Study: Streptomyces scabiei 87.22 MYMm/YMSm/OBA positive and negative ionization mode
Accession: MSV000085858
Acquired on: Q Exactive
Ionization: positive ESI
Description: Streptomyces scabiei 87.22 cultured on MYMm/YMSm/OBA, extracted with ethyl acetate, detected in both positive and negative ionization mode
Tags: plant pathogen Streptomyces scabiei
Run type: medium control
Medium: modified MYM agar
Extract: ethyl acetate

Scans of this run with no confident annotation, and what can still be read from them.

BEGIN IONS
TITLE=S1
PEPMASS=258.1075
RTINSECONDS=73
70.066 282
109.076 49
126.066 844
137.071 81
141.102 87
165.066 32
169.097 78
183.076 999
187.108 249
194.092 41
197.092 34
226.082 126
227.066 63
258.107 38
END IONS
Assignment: Losses from the precursor: CH4O to 226.082, C2H5NO2 to 183.076, C5H8O4 to 126.066. By mass alone: 169.097 C8H13N2O2+, 141.102 C7H13N2O+, 137.071 C7H9N2O+, 126.066 C5H8N3O+. No formula scored well. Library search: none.

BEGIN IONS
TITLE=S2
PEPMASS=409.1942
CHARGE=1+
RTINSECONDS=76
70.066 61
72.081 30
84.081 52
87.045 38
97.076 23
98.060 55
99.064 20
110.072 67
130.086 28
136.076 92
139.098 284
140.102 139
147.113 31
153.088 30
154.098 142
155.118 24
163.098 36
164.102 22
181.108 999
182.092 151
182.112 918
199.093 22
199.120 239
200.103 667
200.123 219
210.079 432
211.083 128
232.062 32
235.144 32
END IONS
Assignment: By mass alone: 154.098 C7H12N3O+, 139.098 C6H11N4+, 136.076 C8H10NO+, 110.072 C5H8N3+, 98.060 C5H8NO+, 84.081 C5H10N+. No formula scored well. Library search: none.

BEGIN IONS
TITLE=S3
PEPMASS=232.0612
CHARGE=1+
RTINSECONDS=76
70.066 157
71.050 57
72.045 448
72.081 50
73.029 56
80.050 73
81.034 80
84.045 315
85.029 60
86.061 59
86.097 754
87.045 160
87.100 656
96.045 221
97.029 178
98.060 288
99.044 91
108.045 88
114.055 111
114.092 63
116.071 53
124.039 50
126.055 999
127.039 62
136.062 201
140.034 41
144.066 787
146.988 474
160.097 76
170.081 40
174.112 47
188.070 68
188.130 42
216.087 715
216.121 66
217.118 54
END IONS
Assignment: By mass alone: 136.062 C5H6N5+, 126.055 C6H8NO2+, 124.039 C6H6NO2+, 108.045 C6H6NO+, 99.044 C5H7O2+, 97.029 C5H5O2+, 96.045 C5H6NO+, 85.029 C4H5O2+, 84.045 C4H6NO+, 81.034 C5H5O+, 80.050 C5H6N+. Commonly read as 136.062 (protonated adenine), 84.045 (glutamate or glutamine fragment), though other structures fit. No formula scored well. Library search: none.

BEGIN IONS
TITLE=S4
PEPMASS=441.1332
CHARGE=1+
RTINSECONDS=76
86.097 40 C5H12N+
126.055 44 C6H8NO2+
144.065 39
144.993 85 C3H6NaO3S+
146.988 51
210.079 569 C7H16NO4S+
211.083 65
216.087 39
232.061 999
233.064 141
234.057 797
234.097 134 C9H16NO6+
END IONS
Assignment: Ion formula probably C14H30N2NaO8S2+. Class: Oxazinanes. Confidence 0.86.

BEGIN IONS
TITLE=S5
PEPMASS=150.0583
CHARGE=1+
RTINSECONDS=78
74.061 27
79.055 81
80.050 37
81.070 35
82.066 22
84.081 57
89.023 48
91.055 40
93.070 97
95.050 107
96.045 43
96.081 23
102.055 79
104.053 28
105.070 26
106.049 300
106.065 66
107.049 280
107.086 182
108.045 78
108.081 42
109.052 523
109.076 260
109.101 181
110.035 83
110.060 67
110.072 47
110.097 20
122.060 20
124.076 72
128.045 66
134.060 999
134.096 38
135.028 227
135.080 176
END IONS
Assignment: Composition C5H12NO2S+; not identified further. A better scan would help confirm this. Some main peaks are unassigned, so the spectrum may be mixed.

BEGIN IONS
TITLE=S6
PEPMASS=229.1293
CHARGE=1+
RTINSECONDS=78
70.066 520 C4H8N+
71.050 12
82.066 61 C5H8N+
84.045 15
84.081 266 C5H10N+
85.077 18
100.076 150 C5H10NO+
112.087 127 C5H10N3+
113.071 31 C5H9N2O+
114.055 46 C5H8NO2+
116.071 13
124.076 12
126.092 19
126.101 20
127.087 89 C6H11N2O+
128.071 424 C6H10NO2+
142.086 31 C7H12NO2+
142.098 11
143.129 25 C6H15N4+
145.097 11
158.092 67 C6H12N3O2+
169.097 59 C8H13N2O2+
170.081 194 C8H12NO3+
170.093 150 C7H12N3O2+
184.108 65 C8H14N3O2+
187.106 15
201.098 27 C7H13N4O3+
211.120 26 C9H15N4O2+
212.103 385 C9H14N3O3+
229.130 999 C9H17N4O3+ precursor
END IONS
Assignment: Likely formula C9H16N4O3 ([M+H]+, ion C9H17N4O3+). Confidence 0.77.

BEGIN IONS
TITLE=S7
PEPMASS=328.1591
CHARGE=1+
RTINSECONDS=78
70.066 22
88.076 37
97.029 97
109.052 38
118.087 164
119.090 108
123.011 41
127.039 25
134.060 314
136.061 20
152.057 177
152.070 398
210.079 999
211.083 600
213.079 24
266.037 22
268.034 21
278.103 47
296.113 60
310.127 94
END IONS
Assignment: By mass alone: 152.070 C8H10NO2+, 118.087 C5H12NO2+, 97.029 C5H5O2+. No formula scored well. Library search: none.

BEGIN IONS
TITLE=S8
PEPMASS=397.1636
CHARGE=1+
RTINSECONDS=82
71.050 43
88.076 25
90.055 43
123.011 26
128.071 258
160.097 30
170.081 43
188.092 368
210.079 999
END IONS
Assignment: Tentative formulas, best first: C15H29N2O8S+, score 0.62. If C15H29N2O8S+: assigned ions: 210.079 C7H16NO4S+, 188.092 C8H14NO4+, 170.081 C8H12NO3+, 128.071 C6H10NO2+, 90.055 C3H8NO2+, 71.050 C4H7O+. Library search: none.
